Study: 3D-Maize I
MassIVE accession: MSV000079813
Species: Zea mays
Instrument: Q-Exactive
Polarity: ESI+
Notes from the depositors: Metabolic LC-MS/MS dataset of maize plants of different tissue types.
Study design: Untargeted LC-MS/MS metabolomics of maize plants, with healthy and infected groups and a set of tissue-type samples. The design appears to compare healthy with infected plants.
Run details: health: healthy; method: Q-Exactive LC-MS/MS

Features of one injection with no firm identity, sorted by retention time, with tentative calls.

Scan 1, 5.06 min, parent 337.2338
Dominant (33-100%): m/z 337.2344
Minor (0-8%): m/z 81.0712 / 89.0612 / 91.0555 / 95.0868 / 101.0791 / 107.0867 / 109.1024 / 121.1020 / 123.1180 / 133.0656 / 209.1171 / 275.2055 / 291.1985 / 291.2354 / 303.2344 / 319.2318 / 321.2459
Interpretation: Ion formula probably C18H34NaO4+. This scan alone may not settle the call.

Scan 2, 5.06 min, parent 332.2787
Dominant (33-100%): m/z 81.0705 [C6H9+] / 85.1017 [C6H13+] / 95.0859 [C7H11+] / 109.1015 [C8H13+] / 113.0963 [C7H13O+] / 135.1168 [C10H15+] / 279.2315
Intermediate (8-33%): m/z 85.0654 [C5H9O+] / 93.0703 [C7H9+] / 121.1029 / 123.1171 [C9H15+] / 127.1120 [C8H15O+] / 133.1012 [C10H13+] / 145.1241 / 149.1344 / 153.1275 [C10H17O+] / 251.2006 [C16H27O2+] / 280.2351
Interpretation: Ion C18H38NO4+, likely [M+NH4]+ of C18H34O4; structure open.

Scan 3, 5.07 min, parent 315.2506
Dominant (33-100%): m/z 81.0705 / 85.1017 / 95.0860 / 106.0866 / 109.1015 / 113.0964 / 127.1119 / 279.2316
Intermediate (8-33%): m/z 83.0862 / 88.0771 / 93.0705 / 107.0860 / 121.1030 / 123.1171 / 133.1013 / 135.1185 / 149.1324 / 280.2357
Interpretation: Precursor loses 2 H2O to 279.2316. Fragments with one fitting formula: 113.0964 C7H13O+, 109.1015 C8H13+, 107.0860 C8H11+, 106.0866 C4H12NO2+, 95.0860 C7H11+, 93.0705 C7H9+, 85.1017 C6H13+, 83.0862 C6H11+, 81.0705 C6H9+. Formula: undetermined. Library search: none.

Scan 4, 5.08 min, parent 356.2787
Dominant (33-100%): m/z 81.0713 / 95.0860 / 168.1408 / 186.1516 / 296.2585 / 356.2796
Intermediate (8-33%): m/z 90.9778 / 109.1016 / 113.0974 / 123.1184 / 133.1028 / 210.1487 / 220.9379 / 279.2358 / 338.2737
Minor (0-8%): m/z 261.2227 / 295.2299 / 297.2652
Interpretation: The ion is C20H38NO4+. This scan alone may not settle the call.

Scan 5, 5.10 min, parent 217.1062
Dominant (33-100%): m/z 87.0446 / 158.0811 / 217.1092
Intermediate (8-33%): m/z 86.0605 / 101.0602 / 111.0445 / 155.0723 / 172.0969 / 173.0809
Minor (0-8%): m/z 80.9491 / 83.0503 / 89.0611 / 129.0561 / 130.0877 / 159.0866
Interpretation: Ion formula probably C10H17O5+. May be an in-source fragment. Much of the strong signal is not assigned to this ion.

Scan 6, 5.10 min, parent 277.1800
Dominant (33-100%): m/z 87.0446 [C4H7O2+] / 165.0546 [C9H9O3+] / 172.0968
Intermediate (8-33%): m/z 147.0441 [C9H7O2+] / 149.0235 [C8H5O3+] / 173.1024 / 221.1171 [C13H17O3+] / 277.1788 [C17H25O3+ (precursor)]
Minor (0-8%): m/z 81.0712 / 158.0835 / 203.1070 [C13H15O2+]
Interpretation: Ion formula probably C17H25O3+. This scan alone may not settle the call.

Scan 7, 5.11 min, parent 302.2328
Dominant (33-100%): m/z 95.0861 [C7H11+] / 239.2005 [C15H27O2+] / 241.1838
Intermediate (8-33%): m/z 81.0709 [C6H9+] / 85.0658 [C5H9O+] / 97.1020 [C7H13+] / 109.1025 [C8H13+] / 113.0613 / 113.0974 [C7H13O+] / 121.1028 / 135.1181 [C10H15+] / 147.1180 [C11H15+] / 149.1342 / 195.1774 / 203.1822 / 221.1920 / 240.2079 / 257.1543
Interpretation: Ion formula probably C16H32NO4+.
Candidates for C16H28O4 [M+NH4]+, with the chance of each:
  Juvenile hormone III diol, COC(=O)C=C(C)CCC=C(C)CCC(O)C(C)(C)O: 10%
  2,3-dihexylbut-2-enedioic acid, CCCCCCC(C(=O)O)=C(CCCCCC)C(=O)O: 3%
  none of these: 87%

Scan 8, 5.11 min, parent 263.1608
Dominant (33-100%): m/z 158.0811 [C7H12NO3+]
Intermediate (8-33%): m/z 81.0714 / 87.0457 / 95.0869 / 105.0351 / 109.1028 / 121.1029 / 159.0868 / 172.0991 [C11H12N2+•] / 217.1610 / 263.1642
Minor (0-8%): m/z 107.0870 / 123.0819 / 145.0662 [C10H9O+] / 161.1346 / 175.1493 / 219.1768 / 245.1925
Interpretation: Ion formula probably C11H23N2O5+. This scan alone may not settle the call.

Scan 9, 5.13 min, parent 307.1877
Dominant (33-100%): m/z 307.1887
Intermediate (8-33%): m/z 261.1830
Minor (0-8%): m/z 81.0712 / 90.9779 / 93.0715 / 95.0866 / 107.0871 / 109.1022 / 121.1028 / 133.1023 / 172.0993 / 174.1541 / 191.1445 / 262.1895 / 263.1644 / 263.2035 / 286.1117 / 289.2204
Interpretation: Ion formula probably C16H28NaO4+. This scan alone may not settle the call.

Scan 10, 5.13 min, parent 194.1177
Dominant (33-100%): m/z 135.0441 [C8H7O2+] / 194.1176 [C11H16NO2+ (precursor)]
Minor (0-8%): m/z 81.0713 / 89.0612 / 95.0862 [C7H11+] / 107.0494 [C7H7O+] / 109.1027 / 113.9640 / 121.1031 / 131.9745 / 136.0476 / 177.1664
Interpretation: The ion is C11H16NO2+. This scan alone may not settle the call.

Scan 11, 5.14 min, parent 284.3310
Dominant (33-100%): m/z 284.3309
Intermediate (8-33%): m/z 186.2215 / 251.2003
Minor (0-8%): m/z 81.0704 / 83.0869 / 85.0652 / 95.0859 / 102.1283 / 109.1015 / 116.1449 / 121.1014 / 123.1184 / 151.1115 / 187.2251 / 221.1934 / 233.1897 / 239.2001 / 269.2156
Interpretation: Ion formula probably C19H42N+.

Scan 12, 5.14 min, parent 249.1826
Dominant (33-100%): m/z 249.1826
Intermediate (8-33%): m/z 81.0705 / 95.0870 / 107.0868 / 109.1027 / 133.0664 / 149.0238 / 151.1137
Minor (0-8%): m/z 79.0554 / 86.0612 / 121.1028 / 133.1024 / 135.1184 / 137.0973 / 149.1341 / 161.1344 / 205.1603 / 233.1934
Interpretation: The ion is C14H26NaO2+. This ion alone may not settle the call.

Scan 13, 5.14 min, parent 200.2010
Dominant (33-100%): m/z 200.2009 [C12H26NO+ (precursor)]
Intermediate (8-33%): m/z 83.0861 [C6H11+] / 88.0762 [C4H10NO+] / 101.0602 / 102.0917 [C5H12NO+] / 128.1434 [C8H18N+]
Minor (0-8%): m/z 81.0710 [C6H9+] / 97.1015 [C7H13+] / 100.0769 [C5H10NO+] / 107.0866 [C8H11+] / 111.0818 / 114.0563 / 116.1447 [C7H18N+] / 128.9509 / 131.9760 / 132.9701 / 146.9635 / 164.1540
Interpretation: Ion C12H26NO+, likely [M+H]+ of C12H25NO; structure open.
Candidates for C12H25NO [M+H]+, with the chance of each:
  Dodecanamide, CCCCCCCCCCCC(N)=O: 14%
  none of these: 86%

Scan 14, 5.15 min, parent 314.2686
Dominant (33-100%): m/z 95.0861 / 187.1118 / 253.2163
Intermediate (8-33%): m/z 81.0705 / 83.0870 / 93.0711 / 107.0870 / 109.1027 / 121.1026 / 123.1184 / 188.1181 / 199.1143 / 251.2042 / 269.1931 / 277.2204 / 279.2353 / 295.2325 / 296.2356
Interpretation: Ion formula probably C18H36NO3+. The call may need more than this one scan.

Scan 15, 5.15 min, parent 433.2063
Dominant (33-100%): m/z 155.0702 [C8H11O3+] / 433.2067 [C20H33O10+ (precursor)]
Intermediate (8-33%): m/z 111.0445 [C6H7O2+] / 173.0811 [C8H13O4+] / 217.1073 [C10H17O5+]
Minor (0-8%): m/z 83.0497 [C5H7O+] / 119.0858 [C9H11+] / 127.0772 / 156.0738 / 389.1804
Interpretation: [M+H]+ of C20H32O10; best candidate, uncertain: 1,4,7,14,17,20-hexaoxacyclohexacosane-8,13,21,26-tetrone, O=C1CCCCC(=O)OCCOCCOC(=O)CCCCC(=O)OCCOCCO1.
Candidates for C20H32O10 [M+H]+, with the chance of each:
  1,4,7,14,17,20-hexaoxacyclohexacosane-8,13,21,26-tetrone, O=C1CCCCC(=O)OCCOCCOC(=O)CCCCC(=O)OCCOCCO1: 66%
  none of these: 34%

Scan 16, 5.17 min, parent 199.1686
Dominant (33-100%): m/z 83.0861 [C6H11+] / 97.1016 [C7H13+] / 101.0601 [C5H9O2+] / 107.0858 [C8H11+] / 163.1480 [C12H19+] / 181.1585 [C12H21O+]
Intermediate (8-33%): m/z 81.0705 [C6H9+] / 93.0705 [C7H9+] / 95.0861 [C7H11+] / 97.0653 [C6H9O+] / 100.0764 / 109.1017 [C8H13+] / 111.0820 / 111.1171 [C8H15+] / 121.1013 [C9H13+] / 123.1186 / 125.0963 [C8H13O+] / 128.1451
Interpretation: Ion C12H23O2+, likely [M+H]+ of C12H22O2; structure open.

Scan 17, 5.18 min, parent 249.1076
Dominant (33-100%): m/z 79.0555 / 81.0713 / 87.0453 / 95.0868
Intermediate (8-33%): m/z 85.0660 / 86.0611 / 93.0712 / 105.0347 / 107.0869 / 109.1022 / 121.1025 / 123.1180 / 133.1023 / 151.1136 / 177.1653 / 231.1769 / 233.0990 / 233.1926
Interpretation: Formula: undetermined. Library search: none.

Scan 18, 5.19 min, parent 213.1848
Dominant (33-100%): m/z 81.0705 [C6H9+] / 83.0861 [C6H11+] / 93.0704 [C7H9+] / 95.0859 [C7H11+] / 97.1016 [C7H13+] / 107.0870 / 109.1014 [C8H13+] / 111.1172 [C8H15+] / 121.1014 / 125.0963 [C8H13O+] / 135.1186 / 177.1637 [C13H21+] / 195.1744 [C13H23O+]
Intermediate (8-33%): m/z 85.0662 / 97.0662 / 111.0809 [C7H11O+] / 123.1186 / 213.1854 [C13H25O2+ (precursor)]
Interpretation: Tentatively delta-Tridecalactone, CCCCCCCCC1CCCC(=O)O1 or a related isomer (C13H24O2, [M+H]+).

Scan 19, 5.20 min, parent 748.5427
Dominant (33-100%): m/z 89.0602 [C4H9O2+] / 133.0859 [C6H13O3+]
Intermediate (8-33%): m/z 85.1017 [C6H13+] / 87.0454 / 117.0922 [C6H13O2+] / 177.1147 [C11H15NO+•] / 575.5137 / 576.5172
Minor (0-8%): m/z 83.0866 [C6H11+] / 95.0866 [C7H11+] / 314.2727 / 586.5108
Interpretation: Tentatively CCCCCCCCCCOCCOCCOCCOCCOCCOCCOCCOCCOCCOCCOCCOCCOCCO or a related isomer (C36H74O14, [M+NH4]+). Class: Organooxygen compounds. This scan alone may not settle the call.
Candidates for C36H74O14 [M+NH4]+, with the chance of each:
  CCCCCCCCCCOCCOCCOCCOCCOCCOCCOCCOCCOCCOCCOCCOCCOCCO: 52%
  none of these: 48%

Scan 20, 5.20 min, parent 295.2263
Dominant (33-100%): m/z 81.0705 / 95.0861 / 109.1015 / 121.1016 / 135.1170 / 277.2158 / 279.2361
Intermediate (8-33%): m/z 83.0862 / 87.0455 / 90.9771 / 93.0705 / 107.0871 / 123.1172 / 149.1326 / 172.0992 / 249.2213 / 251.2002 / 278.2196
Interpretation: The ion is C18H31O3+.

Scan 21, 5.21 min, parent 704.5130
Dominant (33-100%): m/z 89.0602 [C4H9O2+] / 133.0861 [C6H13O3+]
Intermediate (8-33%): m/z 85.1018 [C6H13+] / 87.0456 / 117.0926 / 177.1123 [C8H17O4+]
Interpretation: Tentatively CCCCCCCCCCOCCOCCOCCOCCOCCOCCOCCOCCOCCOCCOCCOCCO or a related isomer (C34H70O13, [M+NH4]+).
Candidates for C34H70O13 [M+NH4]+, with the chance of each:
  CCCCCCCCCCOCCOCCOCCOCCOCCOCCOCCOCCOCCOCCOCCOCCO: 54%
  none of these: 46%

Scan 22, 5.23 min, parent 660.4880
Dominant (33-100%): m/z 89.0602 [C4H9O2+] / 133.0860 [C6H13O3+]
Intermediate (8-33%): m/z 85.1025 / 87.0453 [C4H7O2+] / 117.0925 / 177.1123 [C8H17O4+]
Interpretation: Tentatively CCCCCCCCCCOCCOCCOCCOCCOCCOCCOCCOCCOCCOCCOCCO or a related isomer (C32H66O12, [M+NH4]+).
Candidates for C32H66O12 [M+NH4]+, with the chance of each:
  CCCCCCCCCCOCCOCCOCCOCCOCCOCCOCCOCCOCCOCCOCCO: 59%
  none of these: 41%

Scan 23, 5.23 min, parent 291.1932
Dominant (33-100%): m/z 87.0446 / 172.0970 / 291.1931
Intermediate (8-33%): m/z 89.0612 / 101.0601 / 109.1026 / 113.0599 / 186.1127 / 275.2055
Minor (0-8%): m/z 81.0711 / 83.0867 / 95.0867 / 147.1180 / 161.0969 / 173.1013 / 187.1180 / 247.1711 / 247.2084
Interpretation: Fragments with one fitting formula: 172.0970 C8H14NO3+, 113.0599 C6H9O2+, 101.0601 C5H9O2+, 87.0446 C4H7O2+. Formula: undetermined. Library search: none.

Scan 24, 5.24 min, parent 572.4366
Dominant (33-100%): m/z 89.0602 [C4H9O2+] / 133.0859 [C6H13O3+]
Intermediate (8-33%): m/z 85.1018 [C6H13+] / 177.1120 [C8H17O4+] / 555.4109 [C28H59O10+]
Minor (0-8%): m/z 117.0926 / 141.1655 / 229.2191
Interpretation: Tentatively CCCCCCCCCCOCCOCCOCCOCCOCCOCCOCCOCCOCCO or a related isomer (C28H58O10, [M+NH4]+). Class: Organooxygen compounds.
Candidates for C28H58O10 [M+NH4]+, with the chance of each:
  CCCCCCCCCCOCCOCCOCCOCCOCCOCCOCCOCCOCCO: 52%
  CC(C)CCCCCCCOCCOCCOCCOCCOCCOCCOCCOCCOCCO: 4%
  none of these: 44%

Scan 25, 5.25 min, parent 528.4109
Dominant (33-100%): m/z 89.0602 [C4H9O2+] / 133.0860 [C6H13O3+]
Intermediate (8-33%): m/z 85.1018 [C6H13+] / 177.1120 [C8H17O4+] / 229.2158 / 511.3851 [C26H55O9+]
Minor (0-8%): m/z 90.0645 / 117.0925 / 273.2468 / 371.2335
Interpretation: Tentatively CCCCCCCCCCOCCOCCOCCOCCOCCOCCOCCOCCO or a related isomer (C26H54O9, [M+NH4]+). Class: Organooxygen compounds.
Candidates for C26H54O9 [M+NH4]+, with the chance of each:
  CCCCCCCCCCOCCOCCOCCOCCOCCOCCOCCOCCO: 69%
  none of these: 31%
